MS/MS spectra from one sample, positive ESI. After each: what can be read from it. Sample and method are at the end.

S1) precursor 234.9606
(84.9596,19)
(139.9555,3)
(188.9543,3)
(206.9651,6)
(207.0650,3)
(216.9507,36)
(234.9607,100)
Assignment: Likely inorganic or metal-containing ion. (p = 0.80). Observed at 83 s.

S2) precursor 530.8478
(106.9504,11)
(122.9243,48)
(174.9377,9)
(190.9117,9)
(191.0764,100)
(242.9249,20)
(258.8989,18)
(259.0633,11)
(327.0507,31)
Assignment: Likely inorganic or metal-containing ion. A better scan would help confirm this. (p = 0.78). Observed at 84 s.

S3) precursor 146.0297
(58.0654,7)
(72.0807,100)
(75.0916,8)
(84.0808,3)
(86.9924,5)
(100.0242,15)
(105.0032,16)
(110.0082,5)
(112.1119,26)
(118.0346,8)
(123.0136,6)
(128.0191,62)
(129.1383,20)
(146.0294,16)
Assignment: Reads as magnesium adduct ion (MgC3H8NO4+). (p = 0.55). Observed at 85 s.

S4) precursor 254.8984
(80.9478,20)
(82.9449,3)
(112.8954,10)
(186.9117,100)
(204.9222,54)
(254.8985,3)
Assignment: Likely inorganic or metal-containing ion. (p = 0.80). Observed at 86 s.

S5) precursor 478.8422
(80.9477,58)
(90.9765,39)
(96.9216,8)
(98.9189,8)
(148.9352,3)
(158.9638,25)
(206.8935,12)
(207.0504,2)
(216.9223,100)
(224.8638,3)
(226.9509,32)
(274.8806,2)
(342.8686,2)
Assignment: Likely inorganic or metal-containing ion. (p = 0.80). Observed at 86 s.

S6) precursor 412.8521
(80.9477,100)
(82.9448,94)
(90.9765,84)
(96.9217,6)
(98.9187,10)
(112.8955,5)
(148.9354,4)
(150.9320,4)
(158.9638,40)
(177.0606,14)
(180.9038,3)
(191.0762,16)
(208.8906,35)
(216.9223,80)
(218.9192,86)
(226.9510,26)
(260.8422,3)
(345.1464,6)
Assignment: Likely inorganic or metal-containing ion. (p = 0.80). Observed at 86 s.

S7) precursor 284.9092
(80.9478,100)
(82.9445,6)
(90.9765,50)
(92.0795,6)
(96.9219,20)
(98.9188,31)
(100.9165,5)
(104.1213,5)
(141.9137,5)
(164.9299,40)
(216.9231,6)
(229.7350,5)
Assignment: Likely inorganic or metal-containing ion. (p = 0.80). Observed at 86 s.

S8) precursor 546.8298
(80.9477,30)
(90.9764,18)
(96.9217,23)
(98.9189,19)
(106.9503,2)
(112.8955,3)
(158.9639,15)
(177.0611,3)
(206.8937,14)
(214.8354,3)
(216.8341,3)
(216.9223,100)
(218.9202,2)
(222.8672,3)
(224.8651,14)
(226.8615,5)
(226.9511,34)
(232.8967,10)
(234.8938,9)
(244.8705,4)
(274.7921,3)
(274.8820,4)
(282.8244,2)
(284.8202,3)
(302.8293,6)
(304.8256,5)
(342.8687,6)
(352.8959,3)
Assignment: Likely inorganic or metal-containing ion. (p = 0.80). Observed at 87 s.

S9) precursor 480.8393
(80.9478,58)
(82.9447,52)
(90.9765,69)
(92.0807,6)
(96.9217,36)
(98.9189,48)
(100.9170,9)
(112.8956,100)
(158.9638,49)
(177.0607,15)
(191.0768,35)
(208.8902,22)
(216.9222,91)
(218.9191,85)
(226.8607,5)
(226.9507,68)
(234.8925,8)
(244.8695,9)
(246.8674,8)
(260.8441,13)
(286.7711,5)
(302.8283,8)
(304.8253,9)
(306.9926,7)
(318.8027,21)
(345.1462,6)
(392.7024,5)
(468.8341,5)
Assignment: Likely inorganic or metal-containing ion. (p = 0.80). Observed at 87 s.

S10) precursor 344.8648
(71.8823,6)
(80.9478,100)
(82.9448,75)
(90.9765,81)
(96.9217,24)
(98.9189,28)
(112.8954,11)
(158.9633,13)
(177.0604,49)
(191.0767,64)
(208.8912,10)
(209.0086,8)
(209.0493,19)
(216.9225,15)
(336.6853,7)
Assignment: Likely inorganic or metal-containing ion. (p = 0.80). Observed at 87 s.

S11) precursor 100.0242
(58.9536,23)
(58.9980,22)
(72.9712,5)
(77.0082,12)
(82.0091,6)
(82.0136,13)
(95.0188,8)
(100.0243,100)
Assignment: Reads as magnesium adduct ion (MgC2H6NO2+). (p = 0.74). Observed at 87 s.

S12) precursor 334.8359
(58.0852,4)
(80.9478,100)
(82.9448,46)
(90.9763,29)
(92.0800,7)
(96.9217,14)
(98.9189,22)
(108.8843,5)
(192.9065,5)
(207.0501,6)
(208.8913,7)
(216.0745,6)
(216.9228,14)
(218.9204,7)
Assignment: Likely inorganic or metal-containing ion. A better scan would help confirm this. (p = 0.78). Observed at 88 s.

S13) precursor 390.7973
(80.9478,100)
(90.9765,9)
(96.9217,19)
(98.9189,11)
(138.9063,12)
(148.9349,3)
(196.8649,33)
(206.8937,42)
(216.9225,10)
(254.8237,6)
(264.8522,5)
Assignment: Likely inorganic or metal-containing ion. (p = 0.80). Observed at 88 s.

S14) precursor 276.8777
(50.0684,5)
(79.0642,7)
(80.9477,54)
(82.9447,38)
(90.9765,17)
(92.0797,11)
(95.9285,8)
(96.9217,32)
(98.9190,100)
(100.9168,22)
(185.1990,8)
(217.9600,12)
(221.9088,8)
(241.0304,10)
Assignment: Likely inorganic or metal-containing ion. (p = 0.65). Observed at 88 s.

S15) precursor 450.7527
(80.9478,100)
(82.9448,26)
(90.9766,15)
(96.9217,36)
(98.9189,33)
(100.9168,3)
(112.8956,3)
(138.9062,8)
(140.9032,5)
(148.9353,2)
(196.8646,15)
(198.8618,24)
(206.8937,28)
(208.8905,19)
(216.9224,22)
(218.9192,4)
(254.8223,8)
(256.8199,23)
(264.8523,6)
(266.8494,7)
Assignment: Likely inorganic or metal-containing ion. (p = 0.80). Observed at 88 s.

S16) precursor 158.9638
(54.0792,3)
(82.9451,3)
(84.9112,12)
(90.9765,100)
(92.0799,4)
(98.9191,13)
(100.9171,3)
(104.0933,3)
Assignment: Likely inorganic or metal-containing ion. (p = 0.65). Observed at 88 s.

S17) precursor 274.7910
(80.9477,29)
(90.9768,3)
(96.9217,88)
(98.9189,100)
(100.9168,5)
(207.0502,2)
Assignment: Likely inorganic or metal-containing ion. (p = 0.80). Observed at 89 s.

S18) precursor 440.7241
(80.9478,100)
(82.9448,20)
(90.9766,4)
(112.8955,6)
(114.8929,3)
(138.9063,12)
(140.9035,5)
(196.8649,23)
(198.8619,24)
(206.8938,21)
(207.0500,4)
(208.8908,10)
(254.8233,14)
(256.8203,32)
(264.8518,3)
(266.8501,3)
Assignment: Likely inorganic or metal-containing ion. (p = 0.80). Observed at 89 s.

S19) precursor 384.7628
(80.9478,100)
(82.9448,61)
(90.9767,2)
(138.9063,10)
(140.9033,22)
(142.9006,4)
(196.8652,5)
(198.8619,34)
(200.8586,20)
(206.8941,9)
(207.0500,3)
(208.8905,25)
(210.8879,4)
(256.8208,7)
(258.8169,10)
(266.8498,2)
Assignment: Likely inorganic or metal-containing ion. (p = 0.80). Observed at 89 s.

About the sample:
Organism or sample type: Homo sapiens
Sample: material: cord serum; method: LC-MS/MS positive, data-dependent MS2 setting IE2
Title: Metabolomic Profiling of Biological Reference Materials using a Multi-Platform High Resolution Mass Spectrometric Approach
Tags: Metabolomics, Biofluid
